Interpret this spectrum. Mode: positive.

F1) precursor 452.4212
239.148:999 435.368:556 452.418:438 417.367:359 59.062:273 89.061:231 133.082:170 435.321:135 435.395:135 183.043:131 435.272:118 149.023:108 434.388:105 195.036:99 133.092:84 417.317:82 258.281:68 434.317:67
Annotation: Neutral losses: NH3 to 435.395. No confident formula. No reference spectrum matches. Retention 217 s.

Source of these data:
Source: Homo sapiens
Study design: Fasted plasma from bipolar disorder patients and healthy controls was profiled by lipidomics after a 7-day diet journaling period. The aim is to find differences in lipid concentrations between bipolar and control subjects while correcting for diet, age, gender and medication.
Method: positive mode QTOF
Material: fasted plasma
Clinical group: bipolar disorder (type I)
Data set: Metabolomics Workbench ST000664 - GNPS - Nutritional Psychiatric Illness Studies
